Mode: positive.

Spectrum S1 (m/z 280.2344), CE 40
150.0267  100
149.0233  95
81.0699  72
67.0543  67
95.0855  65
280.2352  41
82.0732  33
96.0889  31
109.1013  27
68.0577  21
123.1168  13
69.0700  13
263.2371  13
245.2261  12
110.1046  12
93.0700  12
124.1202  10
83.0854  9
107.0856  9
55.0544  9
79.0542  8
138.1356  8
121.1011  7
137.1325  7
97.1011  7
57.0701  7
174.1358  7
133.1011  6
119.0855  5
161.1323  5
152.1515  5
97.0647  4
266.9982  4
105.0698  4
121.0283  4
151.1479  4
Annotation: The ion is C18H31O2+. What was isolated is the M+1 isotope of that ion. The spectrum may be mixed. Retention 8.7 min.

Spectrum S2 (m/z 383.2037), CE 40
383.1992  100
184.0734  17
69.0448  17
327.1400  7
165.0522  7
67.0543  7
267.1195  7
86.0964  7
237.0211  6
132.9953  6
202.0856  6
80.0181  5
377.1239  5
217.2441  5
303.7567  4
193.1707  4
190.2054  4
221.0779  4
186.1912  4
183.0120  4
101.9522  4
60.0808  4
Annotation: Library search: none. Formula: undetermined. Fragments with one fitting formula: 86.0964 C5H12N+, 69.0448 C3H5N2+, 67.0543 C5H7+, 60.0808 C3H10N+. The spectrum may be mixed. Retention 8.7 min.

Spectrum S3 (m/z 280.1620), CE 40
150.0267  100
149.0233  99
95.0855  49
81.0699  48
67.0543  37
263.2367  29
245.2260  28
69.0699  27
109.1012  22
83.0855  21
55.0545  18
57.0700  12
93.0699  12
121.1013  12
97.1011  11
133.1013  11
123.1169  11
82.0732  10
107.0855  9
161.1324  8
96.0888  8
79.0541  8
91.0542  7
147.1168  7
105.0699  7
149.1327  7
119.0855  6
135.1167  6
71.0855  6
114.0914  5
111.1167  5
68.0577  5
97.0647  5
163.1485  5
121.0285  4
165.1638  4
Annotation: The ion is C16H23O4+. Likely class: Benzene and substituted derivatives. What was isolated is the M+1 isotope of that ion. The spectrum may be mixed. Retention 8.7 min.

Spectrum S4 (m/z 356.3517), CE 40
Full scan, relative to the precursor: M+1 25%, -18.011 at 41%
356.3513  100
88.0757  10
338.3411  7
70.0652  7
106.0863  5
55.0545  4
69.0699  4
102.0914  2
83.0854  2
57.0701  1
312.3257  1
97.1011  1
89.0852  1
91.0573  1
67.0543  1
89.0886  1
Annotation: Likely n-oleyldiethanolamine, CCCCCCCCC=CCCCCCCCCN(CCO)CCO or a close isomer (C22H45NO2, [M+H]+). Retention 8.8 min.
Peak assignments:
  356.3513 precursor
  338.3411 C22H44NO+ (loss of H2O)
  312.3257 C20H42NO+ (loss of C2H4O)
  106.0863 C4H12NO2+
  102.0914 C5H12NO+
  97.1011 C7H13+
  88.0757 C4H10NO+
  83.0854 C6H11+
  70.0652 C4H8N+
  69.0699 C5H9+
  67.0543 C5H7+
  57.0701 C4H9+
  55.0545 C4H7+
Structure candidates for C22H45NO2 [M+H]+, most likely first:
  0.72 n-oleyldiethanolamine, CCCCCCCCC=CCCCCCCCCN(CCO)CCO
  0.28 none of these

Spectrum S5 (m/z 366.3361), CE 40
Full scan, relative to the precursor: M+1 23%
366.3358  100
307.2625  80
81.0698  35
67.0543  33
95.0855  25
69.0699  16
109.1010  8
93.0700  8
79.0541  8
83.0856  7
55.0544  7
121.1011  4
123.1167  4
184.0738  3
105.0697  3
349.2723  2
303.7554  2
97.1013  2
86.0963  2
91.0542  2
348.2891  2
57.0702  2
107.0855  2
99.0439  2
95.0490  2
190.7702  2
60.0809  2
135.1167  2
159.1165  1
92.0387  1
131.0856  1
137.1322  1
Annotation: A weak lead: FA 18:2 ester of choline, C23H44NO2, [M]+. Retention 8.8 min.
Peak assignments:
  366.3358 precursor
  307.2625 C20H35O2+ (loss of C3H9N)
  123.1167 C9H15+
  121.1011 C9H13+
  109.1010 C8H13+
  95.0855 C7H11+
  93.0700 C7H9+
  83.0856 C6H11+
  81.0698 C6H9+
  79.0541 C6H7+
  69.0699 C5H9+
  67.0543 C5H7+
  55.0544 C4H7+

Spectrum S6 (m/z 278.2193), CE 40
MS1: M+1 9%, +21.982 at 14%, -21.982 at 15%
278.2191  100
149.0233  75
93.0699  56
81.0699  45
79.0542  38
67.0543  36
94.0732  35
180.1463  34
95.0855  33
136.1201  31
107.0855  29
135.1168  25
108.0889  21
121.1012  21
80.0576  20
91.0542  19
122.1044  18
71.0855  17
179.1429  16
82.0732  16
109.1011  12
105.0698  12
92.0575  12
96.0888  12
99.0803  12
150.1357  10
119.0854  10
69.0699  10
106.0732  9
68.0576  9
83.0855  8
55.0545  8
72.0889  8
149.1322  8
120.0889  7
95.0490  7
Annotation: The ion is C18H29O2+. What was isolated is the M+1 isotope of that ion. Retention 8.8 min.

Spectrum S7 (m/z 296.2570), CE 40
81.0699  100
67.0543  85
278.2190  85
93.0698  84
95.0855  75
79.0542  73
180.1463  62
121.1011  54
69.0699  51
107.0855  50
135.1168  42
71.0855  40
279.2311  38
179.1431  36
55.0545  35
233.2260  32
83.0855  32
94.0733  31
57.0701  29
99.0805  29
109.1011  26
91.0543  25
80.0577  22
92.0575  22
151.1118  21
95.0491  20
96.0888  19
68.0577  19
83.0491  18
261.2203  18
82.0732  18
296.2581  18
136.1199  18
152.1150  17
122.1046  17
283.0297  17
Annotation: Tentative composition C18H34NO2+. The spectrum may be mixed. Retention 8.9 min.
Peak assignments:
  296.2581 precursor
  279.2311 C18H31O2+ (loss of NH3)
  261.2203 C18H29O+ (loss of H2O + NH3)
  233.2260 C17H29+ (loss of CH5NO2)
  179.1431 C12H19O+ (loss of C6H15NO)
  151.1118 C10H15O+ (loss of C8H19NO)
  135.1168 C10H15+ (loss of C8H19NO2)
  121.1011 C9H13+ (loss of C9H21NO2)
  109.1011 C8H13+ (loss of C10H21NO2)
  107.0855 C8H11+ (loss of C10H23NO2)
  99.0805 C6H11O+ (loss of C12H23NO)
  95.0855 C7H11+
  95.0491 C6H7O+
  93.0698 C7H9+
  91.0543 C7H7+
  83.0855 C6H11+
  83.0491 C5H7O+
  81.0699 C6H9+
  79.0542 C6H7+
  71.0855 C5H11+
  69.0699 C5H9+
  67.0543 C5H7+
  57.0701 C4H9+
  55.0545 C4H7+

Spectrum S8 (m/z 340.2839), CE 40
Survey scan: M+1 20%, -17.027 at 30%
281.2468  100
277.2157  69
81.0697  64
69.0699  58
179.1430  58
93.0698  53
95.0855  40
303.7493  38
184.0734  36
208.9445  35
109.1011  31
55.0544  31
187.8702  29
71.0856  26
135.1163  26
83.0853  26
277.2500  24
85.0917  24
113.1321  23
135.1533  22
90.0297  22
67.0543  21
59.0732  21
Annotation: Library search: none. Candidate ion formulas, none certain: C20H38NO3+ (70% of fragment height). The first would be C20H37NO3 as [M+H]+. Assuming C20H38NO3+: fragments: 281.2468 C18H33O2+, 277.2157 C18H29O2+, 179.1430 C12H19O+, 135.1163 C10H15+, 113.1321 C8H17+, 109.1011 C8H13+, 95.0855 C7H11+, 93.0698 C7H9+, 83.0853 C6H11+, 81.0697 C6H9+, 71.0856 C5H11+, 69.0699 C5H9+, 67.0543 C5H7+, 55.0544 C4H7+. Retention 8.9 min.

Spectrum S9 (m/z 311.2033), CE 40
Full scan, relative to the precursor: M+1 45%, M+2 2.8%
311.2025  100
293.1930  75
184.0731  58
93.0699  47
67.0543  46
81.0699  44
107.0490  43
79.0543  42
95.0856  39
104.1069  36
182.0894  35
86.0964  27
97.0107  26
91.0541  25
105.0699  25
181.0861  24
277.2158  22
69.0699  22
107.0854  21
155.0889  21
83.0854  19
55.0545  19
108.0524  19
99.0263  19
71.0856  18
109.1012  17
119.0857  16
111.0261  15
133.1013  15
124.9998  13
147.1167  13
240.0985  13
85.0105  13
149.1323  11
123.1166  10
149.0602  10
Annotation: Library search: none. Formula: undetermined. Losses from the precursor: H2O to 293.1930, H2S to 277.2158. Fragments with one fitting formula: 149.1323 C11H17+, 147.1167 C11H15+, 133.1013 C10H13+, 123.1166 C9H15+, 119.0857 C9H11+, 109.1012 C8H13+, 107.0854 C8H11+, 105.0699 C8H9+, 104.1069 C5H14NO+, 95.0856 C7H11+, 93.0699 C7H9+, 91.0541 C7H7+, 86.0964 C5H12N+, 83.0854 C6H11+, 81.0699 C6H9+, 79.0543 C6H7+, 71.0856 C5H11+, 69.0699 C5H9+, 67.0543 C5H7+, 55.0545 C4H7+. Commonly read as 104.1069 (choline), 91.0541 (benzyl or tropylium), though other structures fit. Retention 8.9 min.

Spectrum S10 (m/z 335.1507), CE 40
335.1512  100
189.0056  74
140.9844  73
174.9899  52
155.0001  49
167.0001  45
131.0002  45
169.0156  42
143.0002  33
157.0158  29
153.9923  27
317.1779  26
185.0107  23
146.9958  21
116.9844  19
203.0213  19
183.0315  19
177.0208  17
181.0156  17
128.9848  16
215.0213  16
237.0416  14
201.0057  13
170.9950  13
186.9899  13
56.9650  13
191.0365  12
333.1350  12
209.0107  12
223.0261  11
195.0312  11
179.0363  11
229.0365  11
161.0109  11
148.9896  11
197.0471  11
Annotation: Probably not a sample metabolite as such: nickel adduct ion, NiC18H29O2+. The spectrum may be mixed. Retention 8.9 min.

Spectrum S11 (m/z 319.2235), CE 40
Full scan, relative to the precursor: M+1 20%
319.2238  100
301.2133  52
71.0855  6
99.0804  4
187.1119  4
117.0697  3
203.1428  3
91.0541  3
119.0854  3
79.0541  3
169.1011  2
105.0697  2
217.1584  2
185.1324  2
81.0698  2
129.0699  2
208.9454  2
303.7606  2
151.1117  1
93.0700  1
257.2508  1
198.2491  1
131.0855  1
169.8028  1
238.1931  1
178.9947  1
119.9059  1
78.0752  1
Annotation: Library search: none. Candidate ion formulas, none certain: C15H31N2O5+ (86% of fragment height); C18H32NaO3+ (76% of fragment height). Losses from the precursor: H2O to 301.2133. Fragments with one fitting formula: 119.0854 C9H11+, 117.0697 C9H9+, 99.0804 C6H11O+, 91.0541 C7H7+, 71.0855 C5H11+. Retention 8.9 min.

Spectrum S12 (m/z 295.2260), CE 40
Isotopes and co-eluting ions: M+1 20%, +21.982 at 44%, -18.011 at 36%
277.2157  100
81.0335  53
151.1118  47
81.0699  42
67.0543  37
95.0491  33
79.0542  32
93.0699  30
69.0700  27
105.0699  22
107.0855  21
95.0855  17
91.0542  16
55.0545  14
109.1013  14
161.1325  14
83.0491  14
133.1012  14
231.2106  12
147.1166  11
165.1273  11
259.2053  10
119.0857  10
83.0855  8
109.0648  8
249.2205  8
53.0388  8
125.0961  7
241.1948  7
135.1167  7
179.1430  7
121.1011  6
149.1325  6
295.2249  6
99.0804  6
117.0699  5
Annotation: C18H31O3+; most likely C18H30O3 as [M+H]+. No structure assigned. Likely class: Fatty Acyls. Retention 8.9 min.
Peak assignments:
  295.2249 precursor
  277.2157 C18H29O2+ (loss of H2O)
  259.2053 C18H27O+ (loss of 2 H2O)
  249.2205 C17H29O+ (loss of CH2O2)
  241.1948 C18H25+ (loss of 3 H2O)
  231.2106 C17H27+ (loss of CH2O2 + H2O)
  179.1430 C12H19O+ (loss of C6H12O2)
  165.1273 C11H17O+ (loss of C7H14O2)
  161.1325 C12H17+ (loss of C6H14O3)
  151.1118 C10H15O+ (loss of C8H16O2)
  149.1325 C11H17+ (loss of C7H14O3)
  147.1166 C11H15+ (loss of C7H16O3)
  135.1167 C10H15+ (loss of C8H16O3)
  133.1012 C10H13+ (loss of C8H18O3)
  125.0961 C8H13O+ (loss of C10H18O2)
  121.1011 C9H13+ (loss of C9H18O3)
  119.0857 C9H11+ (loss of C9H20O3)
  117.0699 C9H9+ (loss of C9H22O3)
  109.1013 C8H13+ (loss of C10H18O3)
  109.0648 C7H9O+ (loss of C11H22O2)
  107.0855 C8H11+ (loss of C10H20O3)
  105.0699 C8H9+ (loss of C10H22O3)
  99.0804 C6H11O+ (loss of C12H20O2)
  95.0855 C7H11+
  95.0491 C6H7O+
  93.0699 C7H9+
  91.0542 C7H7+
  83.0855 C6H11+
  83.0491 C5H7O+
  81.0699 C6H9+
  81.0335 C5H5O+
  79.0542 C6H7+
  69.0700 C5H9+
  67.0543 C5H7+
  55.0545 C4H7+
  53.0388 C4H5+

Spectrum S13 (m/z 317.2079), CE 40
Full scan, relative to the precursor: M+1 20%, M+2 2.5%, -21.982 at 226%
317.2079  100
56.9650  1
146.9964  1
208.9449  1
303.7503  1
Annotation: The ion is C18H30NaO3+. Another ion of the same compound would help confirm this. Retention 8.9 min.

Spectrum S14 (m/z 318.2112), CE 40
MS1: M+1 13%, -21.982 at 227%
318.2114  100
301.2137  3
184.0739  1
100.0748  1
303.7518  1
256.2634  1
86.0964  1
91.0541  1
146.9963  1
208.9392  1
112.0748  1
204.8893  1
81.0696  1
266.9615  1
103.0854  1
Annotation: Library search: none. Formula: undetermined. Fragments with one fitting formula: 91.0541 C7H7+, 86.0964 C5H12N+, 81.0696 C6H9+. Commonly read as 91.0541 (benzyl or tropylium), though other structures fit. Retention 8.9 min.

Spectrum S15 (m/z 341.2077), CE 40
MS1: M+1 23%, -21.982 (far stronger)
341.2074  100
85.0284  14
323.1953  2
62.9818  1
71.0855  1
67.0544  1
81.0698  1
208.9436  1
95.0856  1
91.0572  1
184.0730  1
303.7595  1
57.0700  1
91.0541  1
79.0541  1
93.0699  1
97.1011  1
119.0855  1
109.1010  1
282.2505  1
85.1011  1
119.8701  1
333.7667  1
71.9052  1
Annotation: Tentative composition C20H30NaO3+. This spectrum alone may not be enough to confirm it. Retention 8.9 min.
Peak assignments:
  341.2074 precursor
  119.0855 C9H11+
  109.1010 C8H13+
  97.1011 C7H13+
  95.0856 C7H11+
  93.0699 C7H9+
  91.0541 C7H7+
  85.0284 C4H5O2+
  81.0698 C6H9+
  79.0541 C6H7+
  71.0855 C5H11+
  67.0544 C5H7+
  57.0700 C4H9+

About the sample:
Species: Homo sapiens
Acquired on: Thermo Q Exactive HF-X Orbitrap
Sample: treatment: beta-glucan; material: monocytes (cultured cells); method: reversed phase C18, positive mode; sample source: Cultured cells; chromatography: Reversed phase; ACQUITY UPLC BEH C18 (100 x 2.1mm,1.7um)
Data set: Lactate activates trained immunity by fueling the tricarboxylic acid cycle and regulating histone lactylation
